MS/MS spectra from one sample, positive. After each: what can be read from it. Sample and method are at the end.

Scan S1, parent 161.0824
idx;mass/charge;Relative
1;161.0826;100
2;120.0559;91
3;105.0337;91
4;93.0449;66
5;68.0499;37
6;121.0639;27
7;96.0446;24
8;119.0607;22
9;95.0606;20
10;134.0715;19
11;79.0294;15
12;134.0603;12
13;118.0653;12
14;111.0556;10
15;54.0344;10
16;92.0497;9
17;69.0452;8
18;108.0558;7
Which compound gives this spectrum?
Best ion formula, uncertain: C8H9N4+. Confidence 0.78. Retention 14 s.
Annotated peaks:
- 161.0826 = C8H9N4+ (precursor)
- 134.0715 = C7H8N3+ (loss of HCN)
- 121.0639 = C6H7N3+•
- 120.0559 = C6H6N3+ (loss of C2H3N)
- 119.0607 = C7H7N2+ (loss of CH2N2)
- 108.0558 = C5H6N3+ (loss of C3H3N)
- 95.0606 = C5H7N2+ (loss of C3H2N2)
- 93.0449 = C5H5N2+ (loss of C3H4N2)
- 92.0497 = C6H6N+ (loss of C2H3N3)
- 79.0294 = C4H3N2+ (loss of C4H6N2)
- 69.0452 = C3H5N2+ (loss of C5H4N2)
- 68.0499 = C4H6N+ (loss of C4H3N3)
- 54.0344 = C3H4N+

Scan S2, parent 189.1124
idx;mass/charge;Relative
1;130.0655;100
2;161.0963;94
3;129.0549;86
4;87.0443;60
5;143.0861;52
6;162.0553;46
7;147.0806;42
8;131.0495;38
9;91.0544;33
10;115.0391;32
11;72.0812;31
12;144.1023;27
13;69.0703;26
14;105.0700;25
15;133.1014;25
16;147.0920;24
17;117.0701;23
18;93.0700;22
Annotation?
Ion C9H17O4+, likely [M+H]+ of C9H16O4; structure open. Retention 14 s.

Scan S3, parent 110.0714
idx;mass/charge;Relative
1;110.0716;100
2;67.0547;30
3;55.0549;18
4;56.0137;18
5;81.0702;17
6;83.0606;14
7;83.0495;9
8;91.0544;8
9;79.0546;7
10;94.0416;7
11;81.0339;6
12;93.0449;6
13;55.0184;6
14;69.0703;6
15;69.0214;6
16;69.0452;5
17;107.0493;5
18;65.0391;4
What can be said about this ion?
Ion C5H8N3+, likely [M+H]+ of C5H7N3; structure open. Retention 17 s.

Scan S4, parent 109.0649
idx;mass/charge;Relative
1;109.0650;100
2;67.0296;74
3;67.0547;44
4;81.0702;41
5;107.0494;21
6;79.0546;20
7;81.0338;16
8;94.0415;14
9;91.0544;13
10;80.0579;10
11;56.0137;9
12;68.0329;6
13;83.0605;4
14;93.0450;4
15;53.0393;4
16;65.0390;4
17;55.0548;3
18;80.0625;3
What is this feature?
Ion C7H9O+, likely [M+H]+ of C7H8O; structure open. Confidence 0.97. Retention 17 s.
Possible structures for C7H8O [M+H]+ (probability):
- Benzyl alcohol, OCc1ccccc1, p=6%
- p-cresol, Cc1ccc(O)cc1, p=4%
- O-Cresol, Cc1ccccc1O, p=4%
- not listed, p=86%
Annotated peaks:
- 109.0650 = C7H9O+ (precursor)
- 94.0415 = C6H6O+•
- 91.0544 = C7H7+ (loss of H2O)
- 81.0702 = C6H9+ (loss of CO)
- 81.0338 = C5H5O+ (loss of C2H4)
- 79.0546 = C6H7+ (loss of CH2O)
- 67.0547 = C5H7+ (loss of C2H2O)
- 65.0390 = C5H5+ (loss of C2H4O)
- 55.0548 = C4H7+ (loss of C3H2O)
- 53.0393 = C4H5+ (loss of C3H4O)

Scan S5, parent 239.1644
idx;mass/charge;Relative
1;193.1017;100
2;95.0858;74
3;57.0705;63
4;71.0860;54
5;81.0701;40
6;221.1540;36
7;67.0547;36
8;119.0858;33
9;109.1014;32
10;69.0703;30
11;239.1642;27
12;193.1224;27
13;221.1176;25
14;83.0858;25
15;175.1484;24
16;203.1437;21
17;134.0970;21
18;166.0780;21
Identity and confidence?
Ion formula C14H23O3+; adduct and structure open. Confidence 0.99. Retention 18 s.
Annotated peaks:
- 239.1642 = C14H23O3+ (precursor)
- 221.1540 = C14H21O2+ (loss of H2O)
- 203.1437 = C14H19O+ (loss of 2 H2O)
- 193.1224 = C12H17O2+ (loss of C2H6O)
- 175.1484 = C13H19+ (loss of CH2O2 + H2O)
- 119.0858 = C9H11+
- 109.1014 = C8H13+
- 95.0858 = C7H11+
- 83.0858 = C6H11+
- 81.0701 = C6H9+
- 71.0860 = C5H11+
- 69.0703 = C5H9+
- 67.0547 = C5H7+
- 57.0705 = C4H9+

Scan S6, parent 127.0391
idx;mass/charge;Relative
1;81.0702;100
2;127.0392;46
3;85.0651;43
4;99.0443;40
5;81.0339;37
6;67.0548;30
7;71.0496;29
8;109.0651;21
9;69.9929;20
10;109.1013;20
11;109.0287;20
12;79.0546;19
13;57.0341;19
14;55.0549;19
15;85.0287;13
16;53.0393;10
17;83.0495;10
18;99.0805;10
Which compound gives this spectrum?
Ion formula C6H7O3+; adduct and structure open. Retention 20 s.

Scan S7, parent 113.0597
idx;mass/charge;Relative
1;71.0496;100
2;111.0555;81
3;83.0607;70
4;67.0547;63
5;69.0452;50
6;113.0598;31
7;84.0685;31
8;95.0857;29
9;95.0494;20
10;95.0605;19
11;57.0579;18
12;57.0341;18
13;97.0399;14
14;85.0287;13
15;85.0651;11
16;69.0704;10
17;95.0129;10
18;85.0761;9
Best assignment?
Ion C6H9O2+, likely [M+H]+ of C6H8O2; structure open. Retention 20 s.

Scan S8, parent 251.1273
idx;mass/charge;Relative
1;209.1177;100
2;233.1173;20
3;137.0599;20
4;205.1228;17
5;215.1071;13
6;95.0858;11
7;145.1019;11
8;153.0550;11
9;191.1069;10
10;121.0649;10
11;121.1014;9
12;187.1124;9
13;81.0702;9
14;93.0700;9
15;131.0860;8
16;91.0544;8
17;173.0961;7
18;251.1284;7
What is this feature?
Reads as magnesium adduct ion (MgC14H17N3+). Confidence 0.52. Retention 21 s.

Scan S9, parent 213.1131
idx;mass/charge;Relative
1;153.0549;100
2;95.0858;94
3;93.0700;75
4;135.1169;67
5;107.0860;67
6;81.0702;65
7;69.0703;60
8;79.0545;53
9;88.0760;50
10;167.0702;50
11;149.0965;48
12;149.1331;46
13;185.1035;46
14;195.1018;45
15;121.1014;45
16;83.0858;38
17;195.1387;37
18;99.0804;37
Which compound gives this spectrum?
Precursor loses H2O to 195.1018, CH2O2 + H2O to 149.0965, C5H8O4 to 81.0702. Small ions: 153.0549 C8H9O3+, 149.0965 C10H13O+, 135.1169 C10H15+, 121.1014 C9H13+, 107.0860 C8H11+, 95.0858 C7H11+, 93.0700 C7H9+, 88.0760 C4H10NO+, 83.0858 C6H11+, 81.0702 C6H9+, 79.0545 C6H7+, 69.0703 C5H9+. Retention 22 s.

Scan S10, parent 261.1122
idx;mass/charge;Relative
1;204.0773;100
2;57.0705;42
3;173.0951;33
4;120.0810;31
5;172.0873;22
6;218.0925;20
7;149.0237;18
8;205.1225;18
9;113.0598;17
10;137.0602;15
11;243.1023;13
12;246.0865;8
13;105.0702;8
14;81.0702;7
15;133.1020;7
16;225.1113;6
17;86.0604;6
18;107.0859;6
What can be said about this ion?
Precursor loses H2O to 243.1023. Small ions: 133.1020 C10H13+, 120.0810 C8H10N+, 107.0859 C8H11+, 105.0702 C8H9+, 86.0604 C4H8NO+, 81.0702 C6H9+, 57.0705 C4H9+. Often a marker: 120.0810 (phenylalanine immonium); isomers are possible. Retention 24 s.

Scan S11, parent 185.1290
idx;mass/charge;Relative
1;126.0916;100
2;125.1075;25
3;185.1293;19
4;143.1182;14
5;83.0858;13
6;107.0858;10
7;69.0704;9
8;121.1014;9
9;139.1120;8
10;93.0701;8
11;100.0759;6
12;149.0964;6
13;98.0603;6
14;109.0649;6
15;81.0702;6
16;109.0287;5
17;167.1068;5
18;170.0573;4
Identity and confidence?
Ion C9H17N2O2+, likely [M+H]+ of C9H16N2O2; structure open. Confidence 0.81. Retention 25 s.
Possible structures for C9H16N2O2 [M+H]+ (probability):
- N-[3-(2-oxopyrrolidin-1-yl)propyl]acetamide, CC(=O)NCCCN1CCCC1=O, p=35%
- not listed, p=65%
Annotated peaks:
- 185.1293 = C9H17N2O2+ (precursor)
- 143.1182 = C7H15N2O+ (loss of C2H2O)
- 126.0916 = C7H12NO+ (loss of C2H5NO)
- 125.1075 = C7H13N2+ (loss of C2H4O2)
- 109.0649 = C7H9O+ (loss of C2H8N2O)
- 107.0858 = C8H11+ (loss of CH6N2O2)
- 100.0759 = C5H10NO+ (loss of C4H7NO)
- 98.0603 = C5H8NO+ (loss of C4H9NO)
- 93.0701 = C7H9+ (loss of C2H8N2O2)
- 83.0858 = C6H11+
- 81.0702 = C6H9+
- 69.0704 = C5H9+

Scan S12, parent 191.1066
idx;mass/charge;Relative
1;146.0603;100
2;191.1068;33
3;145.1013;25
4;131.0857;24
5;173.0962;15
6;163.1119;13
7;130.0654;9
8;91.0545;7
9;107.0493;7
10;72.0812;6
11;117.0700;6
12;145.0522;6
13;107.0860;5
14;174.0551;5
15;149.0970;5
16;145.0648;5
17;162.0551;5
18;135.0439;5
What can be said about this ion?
Ion formula C12H15O2+; adduct and structure open. Retention 25 s.

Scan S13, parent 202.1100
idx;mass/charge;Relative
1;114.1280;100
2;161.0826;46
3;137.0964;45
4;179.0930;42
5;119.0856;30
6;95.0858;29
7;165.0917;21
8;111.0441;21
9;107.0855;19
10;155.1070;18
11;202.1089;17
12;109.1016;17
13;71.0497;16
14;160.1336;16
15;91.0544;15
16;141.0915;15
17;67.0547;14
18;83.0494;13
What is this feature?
Best ion formula, uncertain: C10H12N5+. This scan alone may not settle the call. Much of the strong signal is not assigned to this ion. Retention 25 s.

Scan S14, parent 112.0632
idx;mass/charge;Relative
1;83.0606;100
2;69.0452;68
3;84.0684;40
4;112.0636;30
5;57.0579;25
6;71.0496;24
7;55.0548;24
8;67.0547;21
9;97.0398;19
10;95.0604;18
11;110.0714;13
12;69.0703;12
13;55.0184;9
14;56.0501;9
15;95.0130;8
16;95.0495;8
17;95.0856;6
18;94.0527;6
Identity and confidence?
Precursor loses CO to 84.0684. Small ions: 97.0398 C4H5N2O+, 95.0604 C5H7N2+, 83.0606 C4H7N2+, 71.0496 C4H7O+, 69.0452 C3H5N2+, 67.0547 C5H7+, 56.0501 C3H6N+, 55.0548 C4H7+, 55.0184 C3H3O+. Retention 27 s.

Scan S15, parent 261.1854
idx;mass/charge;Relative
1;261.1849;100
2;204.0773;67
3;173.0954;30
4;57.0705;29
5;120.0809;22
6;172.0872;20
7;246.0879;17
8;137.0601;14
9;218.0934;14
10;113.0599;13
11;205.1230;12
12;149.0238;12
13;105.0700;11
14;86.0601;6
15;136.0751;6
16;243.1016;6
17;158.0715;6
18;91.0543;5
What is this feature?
Precursor loses C4H8 to 205.1230. Small ions: 105.0700 C8H9+, 91.0543 C7H7+, 57.0705 C4H9+. Retention 28 s.

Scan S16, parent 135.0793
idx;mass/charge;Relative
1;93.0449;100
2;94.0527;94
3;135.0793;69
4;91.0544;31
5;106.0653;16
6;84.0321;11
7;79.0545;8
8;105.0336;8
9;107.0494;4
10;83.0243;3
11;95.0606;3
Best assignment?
Small ions: 106.0653 C7H8N+, 93.0449 C5H5N2+, 91.0544 C7H7+, 79.0545 C6H7+. Often a marker: 91.0544 (benzyl or tropylium); isomers are possible. Retention 29 s.

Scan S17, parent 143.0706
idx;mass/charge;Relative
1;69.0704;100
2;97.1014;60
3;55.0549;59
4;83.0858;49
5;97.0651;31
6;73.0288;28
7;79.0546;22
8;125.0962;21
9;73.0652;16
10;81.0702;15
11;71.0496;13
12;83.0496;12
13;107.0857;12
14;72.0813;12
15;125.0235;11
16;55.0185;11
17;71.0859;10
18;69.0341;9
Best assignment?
Ion C7H11O3+, likely [M+H]+ of C7H10O3; structure open. Confidence 0.73. Retention 29 s.
Annotated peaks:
- 97.0651 = C6H9O+ (loss of CH2O2)
- 83.0496 = C5H7O+ (loss of C2H4O2)
- 81.0702 = C6H9+ (loss of CH2O3)
- 79.0546 = C6H7+ (loss of CH2O2 + H2O)
- 73.0652 = C4H9O+ (loss of C3H2O2)
- 73.0288 = C3H5O2+ (loss of C4H6O)
- 71.0859 = C5H11+ (loss of C2O3)
- 71.0496 = C4H7O+ (loss of C3H4O2)
- 69.0704 = C5H9+ (loss of C2H2O3)
- 69.0341 = C4H5O+ (loss of C3H6O2)
- 55.0549 = C4H7+ (loss of C3H4O3)
- 55.0185 = C3H3O+ (loss of C4H8O2)

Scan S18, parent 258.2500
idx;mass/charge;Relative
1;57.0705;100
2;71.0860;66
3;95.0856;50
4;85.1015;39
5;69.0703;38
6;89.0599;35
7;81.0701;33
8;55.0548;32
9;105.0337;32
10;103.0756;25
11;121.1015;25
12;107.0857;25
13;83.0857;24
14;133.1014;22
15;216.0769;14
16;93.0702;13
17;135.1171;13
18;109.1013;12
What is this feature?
Small ions: 57.0705 C4H9+, 55.0548 C4H7+. Retention 29 s.

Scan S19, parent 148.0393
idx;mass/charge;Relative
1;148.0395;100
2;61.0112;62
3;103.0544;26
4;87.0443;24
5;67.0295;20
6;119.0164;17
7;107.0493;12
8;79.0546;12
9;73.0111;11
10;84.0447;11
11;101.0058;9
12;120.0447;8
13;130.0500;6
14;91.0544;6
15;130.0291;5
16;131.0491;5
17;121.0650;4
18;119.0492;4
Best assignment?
Ion C8H6NO2+, likely [M+H]+ of C8H5NO2; structure open. Much of the strong signal is not assigned to this ion. Retention 32 s.

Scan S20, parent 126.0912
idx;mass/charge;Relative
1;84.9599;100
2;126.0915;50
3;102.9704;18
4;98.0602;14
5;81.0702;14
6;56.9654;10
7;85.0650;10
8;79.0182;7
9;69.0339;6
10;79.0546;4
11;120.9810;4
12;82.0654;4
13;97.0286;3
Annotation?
Ion formula C7H12NO+; adduct and structure open. May be an in-source fragment. Much of the strong signal is not assigned to this ion. Retention 33 s.

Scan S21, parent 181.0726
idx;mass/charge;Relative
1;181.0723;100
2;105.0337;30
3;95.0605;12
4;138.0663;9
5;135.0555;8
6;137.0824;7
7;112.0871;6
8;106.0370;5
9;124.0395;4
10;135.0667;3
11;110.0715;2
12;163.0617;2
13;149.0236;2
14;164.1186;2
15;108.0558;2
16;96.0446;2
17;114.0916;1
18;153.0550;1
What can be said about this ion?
Ion formula C7H9N4O2+; adduct and structure open. Retention 33 s.

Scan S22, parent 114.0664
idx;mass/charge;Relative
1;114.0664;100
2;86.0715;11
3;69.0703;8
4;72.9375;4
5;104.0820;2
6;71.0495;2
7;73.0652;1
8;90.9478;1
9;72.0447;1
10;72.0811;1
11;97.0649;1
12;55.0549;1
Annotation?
Ion formula C4H8N3O+; adduct and structure open. This scan alone may not settle the call. Retention 34 s.

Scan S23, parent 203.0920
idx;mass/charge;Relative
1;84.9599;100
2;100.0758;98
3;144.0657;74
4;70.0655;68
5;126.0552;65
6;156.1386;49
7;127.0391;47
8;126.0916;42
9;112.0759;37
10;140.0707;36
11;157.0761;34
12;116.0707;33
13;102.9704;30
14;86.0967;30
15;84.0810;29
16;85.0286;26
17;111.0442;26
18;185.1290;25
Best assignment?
Small ions: 157.0761 C10H9N2+, 144.0657 C6H10NO3+, 126.0916 C7H12NO+, 126.0552 C6H8NO2+, 112.0759 C6H10NO+, 111.0442 C6H7O2+, 85.0286 C4H5O2+, 84.0810 C5H10N+, 70.0655 C4H8N+. Often a marker: 84.0810 (lysine or pipecolate immonium), 70.0655 (proline immonium); isomers are possible. Retention 34 s.

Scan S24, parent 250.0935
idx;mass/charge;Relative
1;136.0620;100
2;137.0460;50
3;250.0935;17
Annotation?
Ion C10H12N5O3+, likely [M+H]+ of C10H11N5O3; structure open. Confidence 0.87. Retention 35 s.
Possible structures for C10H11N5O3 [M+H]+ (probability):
- Nc1ncnc2c1ncn2C1OC(CO)C2OC21, p=11%
- Nc1ncnc2c1ncn2C1C=C(O)C(CO)O1 (in silico), p=7%
- Nc1ncnc2c1ncn2C1OC(CO)=CC1O, p=6%
- 2-(6-aminopurin-9-yl)-5-methylideneoxolane-3,4-diol, C=C1OC(n2cnc3c(N)ncnc32)C(O)C1O, p=3%
- not listed, p=73%
Annotated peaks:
- 250.0935 = C10H12N5O3+ (precursor)
- 137.0460 = C5H5N4O+
- 136.0620 = C5H6N5+

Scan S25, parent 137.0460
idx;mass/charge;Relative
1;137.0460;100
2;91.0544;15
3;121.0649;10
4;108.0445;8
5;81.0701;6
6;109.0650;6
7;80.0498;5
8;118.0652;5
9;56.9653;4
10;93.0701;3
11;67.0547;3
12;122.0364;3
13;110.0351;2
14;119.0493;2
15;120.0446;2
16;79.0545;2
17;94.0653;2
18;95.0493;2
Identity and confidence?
Ion C5H5N4O+, likely [M+H]+ of C5H4N4O; structure open. Retention 36 s.

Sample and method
Source: Homo sapiens
Acquired on: Q Exactive
Preparation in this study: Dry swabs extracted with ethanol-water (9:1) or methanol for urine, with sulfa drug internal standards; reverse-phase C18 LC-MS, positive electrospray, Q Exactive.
Sample: clinical group: healthy; material: urine; extract: methanol; method: C18 positive ESI, Q Exactive
Title: Amerindians UrbanizationGradient
